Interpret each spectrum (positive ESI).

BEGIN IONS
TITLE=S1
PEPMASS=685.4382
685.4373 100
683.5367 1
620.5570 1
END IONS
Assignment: Ion formula C42H63NaO4P+; adduct and structure open. Another ion of the same compound would help confirm this. Retention 11.1 min.

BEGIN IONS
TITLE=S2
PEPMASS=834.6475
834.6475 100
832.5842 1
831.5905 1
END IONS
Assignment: Best ion formula, uncertain: C47H89NNaO9+. Another ion of the same compound would help confirm this. Retention 11.1 min.

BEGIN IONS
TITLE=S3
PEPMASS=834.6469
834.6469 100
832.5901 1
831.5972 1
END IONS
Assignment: Best ion formula, uncertain: C47H89NNaO9+. Another ion of the same compound would help confirm this. Retention 11.2 min.

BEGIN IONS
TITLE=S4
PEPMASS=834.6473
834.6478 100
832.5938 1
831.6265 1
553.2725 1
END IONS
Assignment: Best ion formula, uncertain: C47H89NNaO9+. Another ion of the same compound would help confirm this. Retention 11.2 min.

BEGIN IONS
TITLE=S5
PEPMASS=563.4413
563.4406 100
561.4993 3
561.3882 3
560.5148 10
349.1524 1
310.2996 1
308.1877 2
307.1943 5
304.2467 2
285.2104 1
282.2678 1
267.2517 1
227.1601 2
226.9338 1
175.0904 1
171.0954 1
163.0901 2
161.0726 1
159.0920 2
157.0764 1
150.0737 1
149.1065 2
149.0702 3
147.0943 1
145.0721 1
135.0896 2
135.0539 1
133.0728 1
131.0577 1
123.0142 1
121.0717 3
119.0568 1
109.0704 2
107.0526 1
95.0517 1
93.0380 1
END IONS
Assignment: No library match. No formula scored well. Fragments with one fitting formula: 157.0764 C10H9N2+. Retention 11.6 min.

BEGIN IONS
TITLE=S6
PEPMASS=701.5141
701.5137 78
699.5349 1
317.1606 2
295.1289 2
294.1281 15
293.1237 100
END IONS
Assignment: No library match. Candidate ion formulas, none certain: C38H73N2O7S+ 0.37. Retention 12.1 min.

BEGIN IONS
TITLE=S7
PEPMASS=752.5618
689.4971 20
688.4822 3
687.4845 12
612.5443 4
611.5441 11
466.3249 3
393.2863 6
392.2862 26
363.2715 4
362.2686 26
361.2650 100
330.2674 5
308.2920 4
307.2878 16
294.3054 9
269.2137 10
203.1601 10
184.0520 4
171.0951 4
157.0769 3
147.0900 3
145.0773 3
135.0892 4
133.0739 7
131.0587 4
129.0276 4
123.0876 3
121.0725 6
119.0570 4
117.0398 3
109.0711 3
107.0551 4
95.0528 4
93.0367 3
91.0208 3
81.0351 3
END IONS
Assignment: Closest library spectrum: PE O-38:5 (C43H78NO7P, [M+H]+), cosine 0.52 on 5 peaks; too weak to name it. No formula scored well. Retention 12.2 min.

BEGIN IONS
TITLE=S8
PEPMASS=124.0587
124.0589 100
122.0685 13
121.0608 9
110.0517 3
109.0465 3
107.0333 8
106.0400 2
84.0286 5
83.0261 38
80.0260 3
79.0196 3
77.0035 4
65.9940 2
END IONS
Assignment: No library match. No formula scored well. Fragments with one fitting formula: 107.0333 C3H7O4+. Retention 12.2 min.

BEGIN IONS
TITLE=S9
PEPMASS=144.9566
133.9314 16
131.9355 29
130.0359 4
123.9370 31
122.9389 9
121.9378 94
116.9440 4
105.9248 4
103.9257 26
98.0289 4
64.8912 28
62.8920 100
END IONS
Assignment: Likely inorganic or metal-containing ion. Confidence 0.80. Retention 12.2 min.

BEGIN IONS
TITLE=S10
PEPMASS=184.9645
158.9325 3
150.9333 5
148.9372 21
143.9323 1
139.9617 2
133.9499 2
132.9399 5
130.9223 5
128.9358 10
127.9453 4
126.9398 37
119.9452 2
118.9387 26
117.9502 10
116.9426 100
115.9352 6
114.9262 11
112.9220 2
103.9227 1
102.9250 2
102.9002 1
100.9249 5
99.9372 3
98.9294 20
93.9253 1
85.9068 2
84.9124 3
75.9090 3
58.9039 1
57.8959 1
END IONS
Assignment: Likely inorganic or metal-containing ion. Confidence 0.80. Retention 12.3 min.

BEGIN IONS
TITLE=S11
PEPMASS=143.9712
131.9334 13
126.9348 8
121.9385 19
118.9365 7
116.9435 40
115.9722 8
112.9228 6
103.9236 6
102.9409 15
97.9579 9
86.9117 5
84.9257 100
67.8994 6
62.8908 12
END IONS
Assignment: Likely inorganic or metal-containing ion. Confidence 0.80. Retention 12.3 min.

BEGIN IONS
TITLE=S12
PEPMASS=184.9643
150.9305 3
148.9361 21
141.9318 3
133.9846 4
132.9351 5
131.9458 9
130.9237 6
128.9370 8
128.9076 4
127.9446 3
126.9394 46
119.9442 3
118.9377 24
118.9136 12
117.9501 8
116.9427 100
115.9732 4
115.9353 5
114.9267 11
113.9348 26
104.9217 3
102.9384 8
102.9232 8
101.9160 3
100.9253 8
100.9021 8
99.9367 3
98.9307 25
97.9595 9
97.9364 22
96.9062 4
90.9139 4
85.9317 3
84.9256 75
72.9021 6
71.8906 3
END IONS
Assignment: Likely inorganic or metal-containing ion. Confidence 0.80. Retention 12.3 min.

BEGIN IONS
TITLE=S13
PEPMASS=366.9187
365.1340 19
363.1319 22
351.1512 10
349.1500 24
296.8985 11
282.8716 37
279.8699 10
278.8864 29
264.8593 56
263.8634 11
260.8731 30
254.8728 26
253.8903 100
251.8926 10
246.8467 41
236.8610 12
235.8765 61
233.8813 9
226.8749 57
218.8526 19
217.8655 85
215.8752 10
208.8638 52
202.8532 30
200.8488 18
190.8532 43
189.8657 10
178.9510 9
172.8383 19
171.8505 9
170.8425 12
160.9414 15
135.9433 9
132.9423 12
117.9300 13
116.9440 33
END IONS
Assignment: Likely inorganic or metal-containing ion. Confidence 0.80. Retention 12.5 min.

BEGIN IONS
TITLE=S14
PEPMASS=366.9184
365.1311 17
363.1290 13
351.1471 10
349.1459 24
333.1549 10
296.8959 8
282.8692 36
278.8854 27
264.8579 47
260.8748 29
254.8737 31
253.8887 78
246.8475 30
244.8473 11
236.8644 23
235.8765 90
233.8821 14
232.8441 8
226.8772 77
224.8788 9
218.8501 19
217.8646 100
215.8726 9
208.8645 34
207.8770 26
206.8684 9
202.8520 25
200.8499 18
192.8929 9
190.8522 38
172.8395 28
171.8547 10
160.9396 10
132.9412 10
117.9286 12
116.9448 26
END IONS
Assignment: Likely inorganic or metal-containing ion. Confidence 0.80. Retention 12.5 min.

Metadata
Organism: Sarcophyton glaucum
Mass spectrometer: maXis
Preparation in this study: Dried coral extracted with dichloromethane-methanol (1:1); reverse-phase C18 LC, ESI positive mode on a Bruker maXis QTOF.
Study design: Extracts of soft corals collected around an island in Indonesia were profiled by LC-MS/MS for molecular networking of diterpenoids such as cembranes. Samples are individual coral colonies plus reference samples, with no experimental intervention.
Run details: method: C18 reverse phase, ESI positive, maXis; extract: dichloromethane-methanol (1:1); material: soft coral, dried; setting: marine, 5-30 m depth
Study: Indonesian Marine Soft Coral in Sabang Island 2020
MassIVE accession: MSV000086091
